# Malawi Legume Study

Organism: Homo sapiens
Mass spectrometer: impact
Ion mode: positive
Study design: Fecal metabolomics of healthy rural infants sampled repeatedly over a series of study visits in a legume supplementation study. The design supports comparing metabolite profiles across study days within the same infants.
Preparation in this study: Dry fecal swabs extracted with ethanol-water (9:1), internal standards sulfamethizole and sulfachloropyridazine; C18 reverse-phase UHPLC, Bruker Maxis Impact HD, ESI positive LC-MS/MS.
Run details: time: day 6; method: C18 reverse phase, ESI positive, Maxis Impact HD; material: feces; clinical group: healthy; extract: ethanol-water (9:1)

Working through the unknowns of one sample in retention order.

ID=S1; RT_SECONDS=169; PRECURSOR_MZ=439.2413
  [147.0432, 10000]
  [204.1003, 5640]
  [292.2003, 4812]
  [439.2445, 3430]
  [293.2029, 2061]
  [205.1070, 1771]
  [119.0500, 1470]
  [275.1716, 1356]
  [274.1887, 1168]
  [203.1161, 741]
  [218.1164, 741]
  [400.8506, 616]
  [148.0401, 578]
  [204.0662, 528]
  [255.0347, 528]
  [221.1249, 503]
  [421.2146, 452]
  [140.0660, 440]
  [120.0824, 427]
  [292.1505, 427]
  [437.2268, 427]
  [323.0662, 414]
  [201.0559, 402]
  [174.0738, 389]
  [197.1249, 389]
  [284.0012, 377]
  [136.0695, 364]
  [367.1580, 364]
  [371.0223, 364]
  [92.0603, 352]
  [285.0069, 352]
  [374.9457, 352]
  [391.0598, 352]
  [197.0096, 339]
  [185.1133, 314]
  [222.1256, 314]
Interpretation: Tentatively Dicoumaroyl Spermidine, O=C(C=Cc1ccc(O)cc1)NCCCCNCCCNC(=O)C=Cc1ccc(O)cc1 or a related isomer (C25H31N3O4, [M+H]+). The selected precursor is its M+1 isotope peak.

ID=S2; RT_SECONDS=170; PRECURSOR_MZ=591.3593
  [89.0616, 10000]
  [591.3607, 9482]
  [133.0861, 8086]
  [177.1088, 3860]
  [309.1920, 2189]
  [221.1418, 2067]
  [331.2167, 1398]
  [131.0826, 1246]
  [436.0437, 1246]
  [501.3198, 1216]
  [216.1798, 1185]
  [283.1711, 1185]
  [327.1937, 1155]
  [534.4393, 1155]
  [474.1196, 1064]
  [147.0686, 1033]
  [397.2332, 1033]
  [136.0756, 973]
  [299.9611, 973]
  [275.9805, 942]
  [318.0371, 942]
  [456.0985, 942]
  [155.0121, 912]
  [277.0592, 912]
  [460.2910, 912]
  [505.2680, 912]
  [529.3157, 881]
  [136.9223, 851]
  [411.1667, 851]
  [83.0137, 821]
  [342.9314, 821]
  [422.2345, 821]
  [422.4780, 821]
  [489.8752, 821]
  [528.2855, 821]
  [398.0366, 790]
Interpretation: Composition C26H55O14+; not identified further. Much of the strong signal is not assigned to this ion.

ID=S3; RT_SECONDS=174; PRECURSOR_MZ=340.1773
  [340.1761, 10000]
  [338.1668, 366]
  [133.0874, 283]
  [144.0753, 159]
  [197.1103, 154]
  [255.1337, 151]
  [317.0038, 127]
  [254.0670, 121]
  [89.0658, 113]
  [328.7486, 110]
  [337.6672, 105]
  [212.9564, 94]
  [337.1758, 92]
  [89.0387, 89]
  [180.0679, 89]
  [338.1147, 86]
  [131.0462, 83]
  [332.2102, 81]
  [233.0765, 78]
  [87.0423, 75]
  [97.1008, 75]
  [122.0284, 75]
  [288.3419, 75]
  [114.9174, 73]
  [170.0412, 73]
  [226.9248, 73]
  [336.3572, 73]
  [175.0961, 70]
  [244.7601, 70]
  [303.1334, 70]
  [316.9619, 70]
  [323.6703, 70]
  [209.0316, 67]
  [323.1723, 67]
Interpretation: Fragments with one fitting formula: 144.0753 C5H10N3O2+, 97.1008 C7H13+, 89.0387 C7H5+.

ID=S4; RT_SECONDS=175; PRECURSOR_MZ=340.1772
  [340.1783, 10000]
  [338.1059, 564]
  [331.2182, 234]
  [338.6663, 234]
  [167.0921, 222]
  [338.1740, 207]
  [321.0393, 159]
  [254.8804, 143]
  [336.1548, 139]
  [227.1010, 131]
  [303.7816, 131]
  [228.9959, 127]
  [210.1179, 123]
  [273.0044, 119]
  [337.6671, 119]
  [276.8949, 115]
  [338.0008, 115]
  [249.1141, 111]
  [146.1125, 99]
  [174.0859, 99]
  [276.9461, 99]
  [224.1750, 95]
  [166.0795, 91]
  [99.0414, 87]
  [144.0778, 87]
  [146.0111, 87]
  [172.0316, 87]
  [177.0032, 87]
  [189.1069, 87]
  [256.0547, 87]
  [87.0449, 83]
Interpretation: Mass differences fit C3H9NO2 to 249.1141. Fragments with one fitting formula: 87.0449 C4H7O2+.

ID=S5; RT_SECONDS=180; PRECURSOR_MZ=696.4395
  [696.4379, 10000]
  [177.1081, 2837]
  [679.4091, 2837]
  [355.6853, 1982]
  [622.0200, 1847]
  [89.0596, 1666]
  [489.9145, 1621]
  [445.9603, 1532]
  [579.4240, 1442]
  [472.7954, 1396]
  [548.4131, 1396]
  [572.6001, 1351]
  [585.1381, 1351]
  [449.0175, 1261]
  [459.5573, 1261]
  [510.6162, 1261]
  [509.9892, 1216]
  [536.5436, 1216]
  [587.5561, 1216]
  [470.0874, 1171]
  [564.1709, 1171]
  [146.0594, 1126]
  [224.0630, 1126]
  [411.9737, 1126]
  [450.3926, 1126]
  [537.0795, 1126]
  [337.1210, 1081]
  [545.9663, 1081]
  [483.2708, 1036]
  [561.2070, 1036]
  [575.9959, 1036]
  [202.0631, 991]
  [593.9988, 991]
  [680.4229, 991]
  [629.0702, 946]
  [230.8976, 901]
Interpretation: Ion formula probably C30H66NO16+. A better scan would help confirm this. Much of the strong signal is not assigned to this ion.

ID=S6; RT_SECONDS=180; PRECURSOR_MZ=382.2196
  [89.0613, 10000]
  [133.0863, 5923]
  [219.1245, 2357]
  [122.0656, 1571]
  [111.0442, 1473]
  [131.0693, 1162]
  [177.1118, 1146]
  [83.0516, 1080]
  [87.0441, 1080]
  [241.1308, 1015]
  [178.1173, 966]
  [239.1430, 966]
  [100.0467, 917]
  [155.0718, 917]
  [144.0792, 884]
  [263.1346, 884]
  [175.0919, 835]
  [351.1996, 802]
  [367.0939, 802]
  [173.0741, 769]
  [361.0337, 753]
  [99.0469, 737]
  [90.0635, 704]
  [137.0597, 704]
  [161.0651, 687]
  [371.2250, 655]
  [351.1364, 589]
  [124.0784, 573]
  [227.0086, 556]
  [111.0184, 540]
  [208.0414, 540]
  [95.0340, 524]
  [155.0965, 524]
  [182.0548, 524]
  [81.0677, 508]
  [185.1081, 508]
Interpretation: Ion formula probably C20H32NO6+. A better scan would help confirm this.
Fragment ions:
87.0441 C4H7O2+
95.0340 C2H7O4+
111.0442 C6H7O2+
131.0693 C6H11O3+
133.0863 C6H13O3+
137.0597 C8H9O2+
144.0792 C10H10N+
177.1118 C8H17O4+
239.1430 C17H19O+

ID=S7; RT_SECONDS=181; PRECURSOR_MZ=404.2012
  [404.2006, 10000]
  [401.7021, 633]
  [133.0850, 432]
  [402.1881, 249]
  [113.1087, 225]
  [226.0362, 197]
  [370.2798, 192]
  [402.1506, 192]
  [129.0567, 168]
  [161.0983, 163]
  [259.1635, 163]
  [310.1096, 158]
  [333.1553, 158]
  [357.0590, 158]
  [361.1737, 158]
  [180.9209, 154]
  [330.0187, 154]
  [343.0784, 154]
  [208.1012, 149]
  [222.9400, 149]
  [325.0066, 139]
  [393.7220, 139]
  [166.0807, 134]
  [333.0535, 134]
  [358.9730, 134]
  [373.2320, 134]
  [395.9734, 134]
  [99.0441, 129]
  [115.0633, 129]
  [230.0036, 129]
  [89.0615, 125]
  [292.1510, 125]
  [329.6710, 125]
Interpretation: Ion formula probably C20H31NNaO6+. This ion alone may not settle the call.

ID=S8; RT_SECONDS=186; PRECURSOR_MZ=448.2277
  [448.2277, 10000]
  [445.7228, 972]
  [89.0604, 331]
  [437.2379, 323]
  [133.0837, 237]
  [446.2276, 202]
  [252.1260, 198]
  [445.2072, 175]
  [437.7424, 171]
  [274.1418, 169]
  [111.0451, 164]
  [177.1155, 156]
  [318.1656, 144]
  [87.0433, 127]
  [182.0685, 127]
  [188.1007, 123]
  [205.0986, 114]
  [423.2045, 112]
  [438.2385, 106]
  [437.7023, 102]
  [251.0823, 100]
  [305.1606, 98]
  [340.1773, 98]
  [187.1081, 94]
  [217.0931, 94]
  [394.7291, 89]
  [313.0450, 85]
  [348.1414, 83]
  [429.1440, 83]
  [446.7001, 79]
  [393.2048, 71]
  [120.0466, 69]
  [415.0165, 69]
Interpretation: Fragments with one fitting formula: 89.0604 C4H9O2+, 87.0433 C4H7O2+. Commonly read as 89.0604 (polyethylene glycol unit), though other structures fit.

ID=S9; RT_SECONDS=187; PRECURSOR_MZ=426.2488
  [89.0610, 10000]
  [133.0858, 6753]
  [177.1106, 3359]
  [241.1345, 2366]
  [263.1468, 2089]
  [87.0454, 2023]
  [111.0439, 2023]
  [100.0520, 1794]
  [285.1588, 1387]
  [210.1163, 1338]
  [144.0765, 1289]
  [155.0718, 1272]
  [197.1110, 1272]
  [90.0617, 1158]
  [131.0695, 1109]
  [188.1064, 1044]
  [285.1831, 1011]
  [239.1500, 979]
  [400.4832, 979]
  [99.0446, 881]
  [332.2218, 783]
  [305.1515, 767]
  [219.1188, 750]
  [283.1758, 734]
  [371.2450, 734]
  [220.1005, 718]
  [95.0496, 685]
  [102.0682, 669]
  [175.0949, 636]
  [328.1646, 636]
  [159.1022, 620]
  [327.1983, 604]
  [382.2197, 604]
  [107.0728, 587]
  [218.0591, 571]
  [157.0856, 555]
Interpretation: Fragments with one fitting formula: 99.0446 C5H7O2+, 95.0496 C6H7O+.

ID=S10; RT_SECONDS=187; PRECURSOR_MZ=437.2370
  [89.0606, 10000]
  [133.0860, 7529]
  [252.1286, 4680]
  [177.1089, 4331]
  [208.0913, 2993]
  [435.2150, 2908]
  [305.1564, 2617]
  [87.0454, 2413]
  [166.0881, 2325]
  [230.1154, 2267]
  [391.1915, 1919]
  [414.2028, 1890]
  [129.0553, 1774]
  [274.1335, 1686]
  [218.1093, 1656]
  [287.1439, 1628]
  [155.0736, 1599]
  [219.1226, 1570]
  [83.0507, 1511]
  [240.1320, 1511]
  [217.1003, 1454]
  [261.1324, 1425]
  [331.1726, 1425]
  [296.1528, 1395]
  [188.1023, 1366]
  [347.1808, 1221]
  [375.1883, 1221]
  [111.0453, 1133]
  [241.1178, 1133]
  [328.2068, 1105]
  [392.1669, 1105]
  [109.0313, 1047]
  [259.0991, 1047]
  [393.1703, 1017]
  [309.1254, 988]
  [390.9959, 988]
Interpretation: Tentatively Nonaethylene glycol, OCCOCCOCCOCCOCCOCCOCCOCCOCCO or a related isomer (C18H38O10, [M+Na]+).

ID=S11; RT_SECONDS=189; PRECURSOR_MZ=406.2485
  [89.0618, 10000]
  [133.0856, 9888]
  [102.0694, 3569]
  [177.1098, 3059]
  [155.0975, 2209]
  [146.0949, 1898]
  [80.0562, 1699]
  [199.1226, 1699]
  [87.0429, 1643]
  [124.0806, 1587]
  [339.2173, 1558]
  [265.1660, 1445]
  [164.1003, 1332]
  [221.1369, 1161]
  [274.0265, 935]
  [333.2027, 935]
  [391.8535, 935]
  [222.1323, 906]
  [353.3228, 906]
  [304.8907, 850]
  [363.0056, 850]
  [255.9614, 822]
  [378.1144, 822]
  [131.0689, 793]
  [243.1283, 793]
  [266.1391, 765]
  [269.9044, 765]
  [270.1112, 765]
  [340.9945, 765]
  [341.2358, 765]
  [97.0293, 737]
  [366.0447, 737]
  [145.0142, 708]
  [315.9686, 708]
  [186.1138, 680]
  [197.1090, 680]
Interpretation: Fragments with one fitting formula: 97.0293 C5H5O2+, 87.0429 C4H7O2+.

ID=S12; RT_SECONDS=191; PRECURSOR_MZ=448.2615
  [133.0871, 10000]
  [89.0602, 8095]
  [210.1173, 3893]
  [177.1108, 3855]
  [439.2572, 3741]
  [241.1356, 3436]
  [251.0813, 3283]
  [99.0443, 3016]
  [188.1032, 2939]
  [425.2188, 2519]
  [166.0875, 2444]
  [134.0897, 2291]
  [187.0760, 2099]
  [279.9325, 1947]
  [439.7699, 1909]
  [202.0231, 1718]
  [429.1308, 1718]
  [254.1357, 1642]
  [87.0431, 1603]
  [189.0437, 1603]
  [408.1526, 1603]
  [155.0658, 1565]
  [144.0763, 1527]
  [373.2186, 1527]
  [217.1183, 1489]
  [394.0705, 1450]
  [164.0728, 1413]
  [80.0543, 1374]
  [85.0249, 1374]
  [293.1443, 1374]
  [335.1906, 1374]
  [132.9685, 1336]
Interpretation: Fragments with one fitting formula: 89.0602 C4H9O2+, 87.0431 C4H7O2+. Commonly read as 89.0602 (polyethylene glycol unit), though other structures fit.

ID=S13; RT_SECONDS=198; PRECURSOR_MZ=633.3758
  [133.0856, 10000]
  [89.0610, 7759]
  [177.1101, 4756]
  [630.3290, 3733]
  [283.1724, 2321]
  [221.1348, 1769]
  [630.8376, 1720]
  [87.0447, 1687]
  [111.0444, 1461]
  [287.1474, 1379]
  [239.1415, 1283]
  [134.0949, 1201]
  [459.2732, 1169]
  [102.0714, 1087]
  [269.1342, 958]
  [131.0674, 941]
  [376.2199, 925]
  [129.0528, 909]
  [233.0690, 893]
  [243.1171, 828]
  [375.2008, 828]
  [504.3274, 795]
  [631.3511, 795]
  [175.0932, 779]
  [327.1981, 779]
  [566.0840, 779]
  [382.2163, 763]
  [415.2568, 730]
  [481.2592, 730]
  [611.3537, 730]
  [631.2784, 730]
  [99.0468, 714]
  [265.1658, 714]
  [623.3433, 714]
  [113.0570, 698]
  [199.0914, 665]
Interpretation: Fragments with one fitting formula: 111.0444 C6H7O2+, 87.0447 C4H7O2+.

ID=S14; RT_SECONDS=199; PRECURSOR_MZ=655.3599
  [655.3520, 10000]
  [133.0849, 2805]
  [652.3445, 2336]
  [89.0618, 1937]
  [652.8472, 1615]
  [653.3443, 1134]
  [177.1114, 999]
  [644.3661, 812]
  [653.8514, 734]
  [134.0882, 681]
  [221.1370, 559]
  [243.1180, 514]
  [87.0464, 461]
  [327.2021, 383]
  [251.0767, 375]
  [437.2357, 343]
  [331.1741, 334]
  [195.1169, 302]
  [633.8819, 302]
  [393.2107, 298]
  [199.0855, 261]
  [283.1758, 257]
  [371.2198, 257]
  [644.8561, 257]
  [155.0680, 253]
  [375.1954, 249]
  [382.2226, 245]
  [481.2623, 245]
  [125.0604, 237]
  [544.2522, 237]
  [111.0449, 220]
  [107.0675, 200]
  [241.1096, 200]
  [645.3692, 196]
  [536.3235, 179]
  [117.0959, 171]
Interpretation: Fragments with one fitting formula: 125.0604 C7H9O2+, 111.0449 C6H7O2+.

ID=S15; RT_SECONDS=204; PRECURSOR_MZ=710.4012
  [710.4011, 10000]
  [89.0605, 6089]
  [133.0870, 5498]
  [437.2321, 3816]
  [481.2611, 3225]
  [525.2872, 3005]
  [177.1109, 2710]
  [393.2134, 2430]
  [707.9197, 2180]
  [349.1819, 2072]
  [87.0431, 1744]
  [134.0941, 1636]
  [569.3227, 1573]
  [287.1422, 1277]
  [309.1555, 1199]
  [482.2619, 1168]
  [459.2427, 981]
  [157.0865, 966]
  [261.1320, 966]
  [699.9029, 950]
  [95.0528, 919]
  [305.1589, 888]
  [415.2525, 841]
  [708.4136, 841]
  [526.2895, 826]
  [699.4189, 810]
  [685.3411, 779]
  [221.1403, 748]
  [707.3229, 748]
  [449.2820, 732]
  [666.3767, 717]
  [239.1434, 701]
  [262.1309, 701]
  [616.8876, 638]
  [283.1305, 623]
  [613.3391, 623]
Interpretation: Fragments with one fitting formula: 89.0605 C4H9O2+, 87.0431 C4H7O2+. Commonly read as 89.0605 (polyethylene glycol unit), though other structures fit.
